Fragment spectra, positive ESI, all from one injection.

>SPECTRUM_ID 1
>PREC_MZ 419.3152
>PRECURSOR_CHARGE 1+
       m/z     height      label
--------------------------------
    57.070         46    C4H9+
    71.086        100   C5H11+
    85.102         39   C6H13+
   149.023         78  C8H5O3+
   221.950         12
   221.972          6
   260.806          6
Assignment: Likely formula C26H42O4 ([M+H]+, ion C26H43O4+). Class: Benzene and substituted derivatives. Retention 249 s.
Ranked candidates for C26H42O4 [M+H]+: Diisononyl phthalate, CC(C)CCCCCCOC(=O)c1ccccc1C(=O)OCCCCCCC(C)C, p=0.30 | Bis(3,5,5-trimethylhexyl) phthalate, CC(CCOC(=O)c1ccccc1C(=O)OCCC(C)CC(C)(C)C)CC(C)(C)C, p=0.05 | bis(2,4-dimethylheptyl) benzene-1,2-dicarboxylate, CCCC(C)CC(C)COC(=O)c1ccccc1C(=O)OCC(C)CC(C)CCC, p=0.03 | other, p=0.62

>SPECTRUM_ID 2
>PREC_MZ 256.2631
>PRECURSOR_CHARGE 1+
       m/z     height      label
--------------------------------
    55.055          5    C4H7+
    57.070         10 C4H9+ (loss of C12H25NO)
    59.914          2
    69.070          4 C5H9+ (loss of C11H25NO)
    70.066          4 C4H8N+ (loss of C12H26O)
    74.060          5 C3H8NO+ (loss of C13H26)
    81.070          3 C6H9+ (loss of C10H25NO)
    83.086          3 C6H11+ (loss of C10H23NO)
    84.081          3 C5H10N+ (loss of C11H24O)
    88.076         14 C4H10NO+ (loss of C12H24)
   102.091          7 C5H12NO+ (loss of C11H22)
   229.232          3
   256.263        100 C16H34NO+ (precursor)
Assignment: [M+H]+ of C16H33NO; probably Palmitamide, CCCCCCCCCCCCCCCC(N)=O or a near isomer. Class: Fatty Acyls. Retention 266 s.
Ranked candidates for C16H33NO [M+H]+: Palmitamide, CCCCCCCCCCCCCCCC(N)=O, p=0.41 | other, p=0.59

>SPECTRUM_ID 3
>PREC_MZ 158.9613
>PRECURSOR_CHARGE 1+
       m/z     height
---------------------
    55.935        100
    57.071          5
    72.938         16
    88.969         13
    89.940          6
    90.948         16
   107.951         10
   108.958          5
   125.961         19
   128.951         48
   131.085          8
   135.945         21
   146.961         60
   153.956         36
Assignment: Likely inorganic or metal-containing ion. Retention 251 s.

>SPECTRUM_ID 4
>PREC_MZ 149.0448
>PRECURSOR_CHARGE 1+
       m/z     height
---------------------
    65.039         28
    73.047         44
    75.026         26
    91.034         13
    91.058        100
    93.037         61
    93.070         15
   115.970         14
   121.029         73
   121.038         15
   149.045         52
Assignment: No confident formula. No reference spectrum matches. Retention 261 s.

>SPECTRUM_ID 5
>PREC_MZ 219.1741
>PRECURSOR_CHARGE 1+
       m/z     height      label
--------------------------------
    53.039          7 C4H5+ (loss of C11H18O)
    69.034          4 C4H5O+ (loss of C11H18)
    95.049         11 C6H7O+ (loss of C9H16)
   105.044          3
   119.085          4 C9H11+ (loss of C6H12O)
   133.101          3 C10H13+ (loss of C5H10O)
   141.000         11
   159.115          4
   203.143         27 C14H19O+ (loss of CH4)
   219.174        100 C15H23O+ (precursor)
Assignment: Likely formula C15H22O ([M+H]+, ion C15H23O+). Retention 242 s.

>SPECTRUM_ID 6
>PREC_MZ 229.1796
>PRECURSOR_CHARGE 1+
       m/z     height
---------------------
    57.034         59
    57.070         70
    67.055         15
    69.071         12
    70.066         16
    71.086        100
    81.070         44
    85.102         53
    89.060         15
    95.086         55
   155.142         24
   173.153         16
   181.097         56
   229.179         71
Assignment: By mass alone: 95.086 C7H11+, 89.060 C4H9O2+, 85.102 C6H13+, 81.070 C6H9+, 71.086 C5H11+. No confident formula. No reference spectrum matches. Retention 272 s.

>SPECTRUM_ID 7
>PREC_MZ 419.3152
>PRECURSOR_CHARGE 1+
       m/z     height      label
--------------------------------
    57.071         55    C4H9+
    71.086        100   C5H11+
    74.097          8
    85.102         49   C6H13+
   149.023         90  C8H5O3+
   175.155          6
   224.254         10
   409.192          6
Assignment: Likely formula C26H42O4 ([M+H]+, ion C26H43O4+). Class: Benzene and substituted derivatives. Retention 282 s.
Ranked candidates for C26H42O4 [M+H]+: Diisononyl phthalate, CC(C)CCCCCCOC(=O)c1ccccc1C(=O)OCCCCCCC(C)C, p=0.30 | Bis(3,5,5-trimethylhexyl) phthalate, CC(CCOC(=O)c1ccccc1C(=O)OCCC(C)CC(C)(C)C)CC(C)(C)C, p=0.05 | bis(2,4-dimethylheptyl) benzene-1,2-dicarboxylate, CCCC(C)CC(C)COC(=O)c1ccccc1C(=O)OCC(C)CC(C)CCC, p=0.03 | other, p=0.62

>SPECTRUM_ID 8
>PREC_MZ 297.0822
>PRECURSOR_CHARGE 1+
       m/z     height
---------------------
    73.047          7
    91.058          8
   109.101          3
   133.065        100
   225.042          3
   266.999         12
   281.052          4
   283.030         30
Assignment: Likely metal adduct ion. Retention 267 s.

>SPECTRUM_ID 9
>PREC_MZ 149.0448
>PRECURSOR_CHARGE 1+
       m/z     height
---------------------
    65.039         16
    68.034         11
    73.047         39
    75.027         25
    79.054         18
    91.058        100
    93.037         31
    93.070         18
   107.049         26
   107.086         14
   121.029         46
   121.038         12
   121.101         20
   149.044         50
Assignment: By mass alone: 79.054 C6H7+. No confident formula. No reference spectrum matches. Retention 283 s.

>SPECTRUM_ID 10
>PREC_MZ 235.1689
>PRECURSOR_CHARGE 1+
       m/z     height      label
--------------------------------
    57.071         40 C4H9+ (loss of C11H14O2)
   179.106         31 C11H15O2+ (loss of C4H8)
   222.123         11
   235.169        100 C15H23O2+ (precursor)
Assignment: [M+H]+ of C15H22O2; a weak lead is 3,5-Ditert-butyl-4-hydroxybenzaldehyde, CC(C)(C)c1cc(C=O)cc(C(C)(C)C)c1O or something close to it. Retention 265 s.
Ranked candidates for C15H22O2 [M+H]+: 3,5-Ditert-butyl-4-hydroxybenzaldehyde, CC(C)(C)c1cc(C=O)cc(C(C)(C)C)c1O, p=0.48 | 3,5-Di-tert-butylsalicylaldehyde, CC(C)(C)c1cc(C=O)c(O)c(C(C)(C)C)c1, p=0.13 | other, p=0.39

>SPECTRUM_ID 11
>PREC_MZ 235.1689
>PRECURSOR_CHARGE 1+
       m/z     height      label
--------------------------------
    53.893          4
    57.070         40 C4H9+ (loss of C11H14O2)
    57.934          4
   107.086         17 C8H11+ (loss of C7H12O2)
   135.080         11 C9H11O+ (loss of C6H12O)
   179.106         39 C11H15O2+ (loss of C4H8)
   207.009          5
   220.124          5
   225.025          8
   235.169        100 C15H23O2+ (precursor)
Assignment: Likely formula C15H22O2 ([M+H]+, ion C15H23O2+). Retention 291 s.
Ranked candidates for C15H22O2 [M+H]+: Petasol, C=C(C)C1CC2(C)C(=CC1=O)CCC(O)C2C, p=0.17 | 3,5-Ditert-butyl-4-hydroxybenzaldehyde, CC(C)(C)c1cc(C=O)cc(C(C)(C)C)c1O, p=0.04 | 3,5-Di-tert-butylsalicylaldehyde, CC(C)(C)c1cc(C=O)c(O)c(C(C)(C)C)c1, p=0.03 | other, p=0.76

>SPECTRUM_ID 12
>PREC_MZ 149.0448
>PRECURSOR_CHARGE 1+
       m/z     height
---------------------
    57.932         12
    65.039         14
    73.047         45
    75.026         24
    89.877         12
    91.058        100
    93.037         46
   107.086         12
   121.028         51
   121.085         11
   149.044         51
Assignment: No confident formula. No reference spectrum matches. Retention 289 s.

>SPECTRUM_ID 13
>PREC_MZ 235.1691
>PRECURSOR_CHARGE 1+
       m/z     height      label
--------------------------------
    57.070         42 C4H9+ (loss of C11H14O2)
   102.066          5
   179.106         42 C11H15O2+ (loss of C4H8)
   235.169        100 C15H23O2+ (precursor)
Assignment: Tentatively 3,5-Ditert-butyl-4-hydroxybenzaldehyde, CC(C)(C)c1cc(C=O)cc(C(C)(C)C)c1O (C15H22O2, [M+H]+). Retention 250 s.
Ranked candidates for C15H22O2 [M+H]+: 3,5-Ditert-butyl-4-hydroxybenzaldehyde, CC(C)(C)c1cc(C=O)cc(C(C)(C)C)c1O, p=0.54 | 3,5-Di-tert-butylsalicylaldehyde, CC(C)(C)c1cc(C=O)c(O)c(C(C)(C)C)c1, p=0.12 | other, p=0.34

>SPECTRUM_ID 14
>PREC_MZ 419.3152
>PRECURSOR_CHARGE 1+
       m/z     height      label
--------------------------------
    57.070         52    C4H9+
    71.086        100   C5H11+
    85.102         43   C6H13+
   125.150          7
   149.023         86  C8H5O3+
   218.831         36
   303.313          8
   417.731          6
Assignment: Likely formula C26H42O4 ([M+H]+, ion C26H43O4+). Class: Benzene and substituted derivatives. Retention 260 s.
Ranked candidates for C26H42O4 [M+H]+: Diisononyl phthalate, CC(C)CCCCCCOC(=O)c1ccccc1C(=O)OCCCCCCC(C)C, p=0.30 | Bis(3,5,5-trimethylhexyl) phthalate, CC(CCOC(=O)c1ccccc1C(=O)OCCC(C)CC(C)(C)C)CC(C)(C)C, p=0.05 | bis(2,4-dimethylheptyl) benzene-1,2-dicarboxylate, CCCC(C)CC(C)COC(=O)c1ccccc1C(=O)OCC(C)CC(C)CCC, p=0.03 | other, p=0.62

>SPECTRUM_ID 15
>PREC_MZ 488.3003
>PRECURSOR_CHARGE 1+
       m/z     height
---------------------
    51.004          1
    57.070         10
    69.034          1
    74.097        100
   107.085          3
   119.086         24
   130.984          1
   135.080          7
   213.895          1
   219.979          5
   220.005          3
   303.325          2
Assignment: Ranked ion formulas (unconfirmed): C28H42NO6+, score 0.67. If C28H42NO6+: fragments: 135.080 C9H11O+, 119.086 C9H11+, 57.070 C4H9+. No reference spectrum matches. Retention 287 s.

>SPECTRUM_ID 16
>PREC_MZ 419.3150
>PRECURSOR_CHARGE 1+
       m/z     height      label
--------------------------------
    57.070         48    C4H9+
    66.973          7
    71.086        100   C5H11+
    74.097          5
    85.102         44   C6H13+
   106.954          5
   111.973          5
   149.023         89  C8H5O3+
   224.247         10
   308.721          6
   335.728          5
Assignment: Likely formula C26H42O4 ([M+H]+, ion C26H43O4+). Class: Benzene and substituted derivatives. Retention 276 s.
Ranked candidates for C26H42O4 [M+H]+: Diisononyl phthalate, CC(C)CCCCCCOC(=O)c1ccccc1C(=O)OCCCCCCC(C)C, p=0.30 | Bis(3,5,5-trimethylhexyl) phthalate, CC(CCOC(=O)c1ccccc1C(=O)OCCC(C)CC(C)(C)C)CC(C)(C)C, p=0.05 | bis(2,4-dimethylheptyl) benzene-1,2-dicarboxylate, CCCC(C)CC(C)COC(=O)c1ccccc1C(=O)OCC(C)CC(C)CCC, p=0.03 | other, p=0.62

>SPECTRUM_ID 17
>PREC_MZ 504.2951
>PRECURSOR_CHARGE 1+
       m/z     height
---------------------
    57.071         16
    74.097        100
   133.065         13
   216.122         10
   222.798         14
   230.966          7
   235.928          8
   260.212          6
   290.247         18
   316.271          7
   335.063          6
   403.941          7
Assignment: By mass alone: 133.065 C9H9O+, 74.097 C4H12N+. No confident formula. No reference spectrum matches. Retention 281 s.

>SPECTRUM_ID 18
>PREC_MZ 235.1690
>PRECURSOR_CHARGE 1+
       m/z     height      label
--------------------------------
    57.070         49 C4H9+ (loss of C11H14O2)
    93.070          4 C7H9+ (loss of C8H14O2)
   107.085          4 C8H11+ (loss of C7H12O2)
   133.065         20 C9H9O+ (loss of C6H14O)
   169.033          5
   179.106         32 C11H15O2+ (loss of C4H8)
   210.114          4
   235.169        100 C15H23O2+ (precursor)
Assignment: [M+H]+ of C15H22O2, probably 3,5-Ditert-butyl-4-hydroxybenzaldehyde, CC(C)(C)c1cc(C=O)cc(C(C)(C)C)c1O. Retention 285 s.
Ranked candidates for C15H22O2 [M+H]+: 3,5-Ditert-butyl-4-hydroxybenzaldehyde, CC(C)(C)c1cc(C=O)cc(C(C)(C)C)c1O, p=0.72 | 3,5-Di-tert-butylsalicylaldehyde, CC(C)(C)c1cc(C=O)c(O)c(C(C)(C)C)c1, p=0.06 | other, p=0.22

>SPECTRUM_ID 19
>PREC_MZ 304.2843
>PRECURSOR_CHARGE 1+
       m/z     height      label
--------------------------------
    56.050         11   C3H6N+
    57.070          7    C4H9+
    58.066         14   C3H8N+
    60.045         13  C2H6NO+
    71.086          6   C5H11+
    74.061         18  C3H8NO+
    88.076         20 C4H10NO+
   118.086         11 C5H12NO2+ (loss of C12H26O)
   122.081         15 C4H12NO3+ (loss of C13H26)
   145.047          4
   256.263         65 C16H34NO+ (loss of CH4O2)
   286.273          7
   304.284        100 C17H38NO3+ (precursor)
Assignment: [M+H]+ of C17H37NO3; a weak lead is N,N-bis(2-hydroxyethyl)tridecan-1-amine oxide, CCCCCCCCCCCCC[N+]([O-])(CCO)CCO or something close to it. Class: Organonitrogen compounds. Retention 246 s.
Ranked candidates for C17H37NO3 [M+H]+: N,N-bis(2-hydroxyethyl)tridecan-1-amine oxide, CCCCCCCCCCCCC[N+]([O-])(CCO)CCO, p=0.56 | other, p=0.44

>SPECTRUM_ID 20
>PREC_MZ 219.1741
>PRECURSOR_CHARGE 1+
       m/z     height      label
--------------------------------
    53.039          3 C4H5+ (loss of C11H18O)
    82.945          4
    93.070          3 C7H9+ (loss of C8H14O)
    95.050          7 C6H7O+ (loss of C9H16)
   119.085          3 C9H11+ (loss of C6H12O)
   120.043          3
   121.048          4
   121.101          4 C9H13+ (loss of C6H10O)
   141.000          3
   171.014          7
   183.075          3
   201.164          3 C15H21+ (loss of H2O)
   203.143         20 C14H19O+ (loss of CH4)
   219.174        100 C15H23O+ (precursor)
Assignment: Likely formula C15H22O ([M+H]+, ion C15H23O+). Retention 285 s.
Ranked candidates for C15H22O [M+H]+: Turmerone, CC(C)=CC(=O)CC(C)C1=CCC(C)=CC1, p=0.32 | Curlone, C=C1C=CC(C(C)CC(=O)C=C(C)C)CC1, p=0.09 | Tumerone, CC(C)=CC(=O)CC(C)C1=CC=C(C)CC1, p=0.05 | other, p=0.54

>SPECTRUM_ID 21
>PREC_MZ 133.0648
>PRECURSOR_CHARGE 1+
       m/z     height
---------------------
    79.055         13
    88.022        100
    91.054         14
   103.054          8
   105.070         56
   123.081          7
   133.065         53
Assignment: Composition C9H9O+; not identified further. Retention 269 s.

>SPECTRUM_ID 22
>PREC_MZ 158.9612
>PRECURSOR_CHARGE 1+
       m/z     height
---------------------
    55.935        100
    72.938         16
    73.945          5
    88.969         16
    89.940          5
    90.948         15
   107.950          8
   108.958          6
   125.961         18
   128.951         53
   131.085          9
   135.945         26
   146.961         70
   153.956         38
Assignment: Likely inorganic or metal-containing ion. Retention 245 s.

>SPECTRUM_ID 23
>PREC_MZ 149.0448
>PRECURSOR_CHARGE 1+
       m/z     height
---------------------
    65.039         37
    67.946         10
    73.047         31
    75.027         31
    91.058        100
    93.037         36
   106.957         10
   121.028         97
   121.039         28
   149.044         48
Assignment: By mass alone: 121.039 C6H5N2O+. No confident formula. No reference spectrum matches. Retention 256 s.

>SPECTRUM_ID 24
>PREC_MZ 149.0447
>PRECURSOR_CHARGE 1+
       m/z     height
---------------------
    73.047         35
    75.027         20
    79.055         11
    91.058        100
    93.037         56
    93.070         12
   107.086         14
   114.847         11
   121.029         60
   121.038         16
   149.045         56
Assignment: By mass alone: 79.055 C6H7+. No confident formula. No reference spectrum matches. Retention 294 s.

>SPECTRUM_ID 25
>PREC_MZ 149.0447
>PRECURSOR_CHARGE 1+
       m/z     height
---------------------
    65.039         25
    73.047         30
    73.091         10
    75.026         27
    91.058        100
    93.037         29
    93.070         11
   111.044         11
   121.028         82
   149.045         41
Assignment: By mass alone: 111.044 C6H7O2+. No confident formula. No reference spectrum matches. Retention 266 s.

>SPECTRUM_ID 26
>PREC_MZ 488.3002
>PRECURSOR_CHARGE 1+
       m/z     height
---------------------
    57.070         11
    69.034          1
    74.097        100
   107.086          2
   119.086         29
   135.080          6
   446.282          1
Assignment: Ranked ion formulas (unconfirmed): C28H42NO6+, score 0.89. If C28H42NO6+: fragments: 135.080 C9H11O+, 119.086 C9H11+, 74.097 C4H12N+, 57.070 C4H9+. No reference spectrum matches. Retention 279 s.

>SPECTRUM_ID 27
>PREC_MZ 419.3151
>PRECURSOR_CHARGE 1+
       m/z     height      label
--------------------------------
    57.070         53    C4H9+
    71.086         96   C5H11+
    85.102         57   C6H13+
   149.023        100  C8H5O3+
   188.152          6
   309.685          6
Assignment: Likely formula C26H42O4 ([M+H]+, ion C26H43O4+). Class: Benzene and substituted derivatives. Retention 287 s.
Ranked candidates for C26H42O4 [M+H]+: Diisononyl phthalate, CC(C)CCCCCCOC(=O)c1ccccc1C(=O)OCCCCCCC(C)C, p=0.30 | Bis(3,5,5-trimethylhexyl) phthalate, CC(CCOC(=O)c1ccccc1C(=O)OCCC(C)CC(C)(C)C)CC(C)(C)C, p=0.05 | bis(2,4-dimethylheptyl) benzene-1,2-dicarboxylate, CCCC(C)CC(C)COC(=O)c1ccccc1C(=O)OCC(C)CC(C)CCC, p=0.03 | other, p=0.62

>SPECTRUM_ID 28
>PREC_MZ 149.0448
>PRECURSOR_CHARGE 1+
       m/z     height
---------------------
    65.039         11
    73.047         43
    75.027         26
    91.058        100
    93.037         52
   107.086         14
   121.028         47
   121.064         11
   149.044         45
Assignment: No confident formula. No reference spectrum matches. Retention 245 s.

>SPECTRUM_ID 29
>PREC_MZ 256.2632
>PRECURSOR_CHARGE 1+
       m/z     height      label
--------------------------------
    53.016          3
    57.071         13 C4H9+ (loss of C12H25NO)
    60.975          3
    69.070          3 C5H9+ (loss of C11H25NO)
    71.086          4 C5H11+ (loss of C11H23NO)
    74.060          3 C3H8NO+ (loss of C13H26)
    83.086          3 C6H11+ (loss of C10H23NO)
    88.076         16 C4H10NO+ (loss of C12H24)
    96.940          3
   102.092          8 C5H12NO+ (loss of C11H22)
   155.855          3
   168.920          3
   221.208          6
   256.263        100 C16H34NO+ (precursor)
Assignment: [M+H]+ of C16H33NO; probably Palmitamide, CCCCCCCCCCCCCCCC(N)=O or a near isomer. Class: Fatty Acyls. Retention 261 s.
Ranked candidates for C16H33NO [M+H]+: Palmitamide, CCCCCCCCCCCCCCCC(N)=O, p=0.41 | other, p=0.59

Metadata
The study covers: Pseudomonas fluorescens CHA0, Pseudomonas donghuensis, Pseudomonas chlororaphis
MS platform: Q Exactive HF
Study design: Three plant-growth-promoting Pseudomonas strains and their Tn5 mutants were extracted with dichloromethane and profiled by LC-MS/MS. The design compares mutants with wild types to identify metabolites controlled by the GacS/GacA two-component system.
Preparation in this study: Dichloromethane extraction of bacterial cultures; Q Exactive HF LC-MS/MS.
Extract: dichloromethane
Title: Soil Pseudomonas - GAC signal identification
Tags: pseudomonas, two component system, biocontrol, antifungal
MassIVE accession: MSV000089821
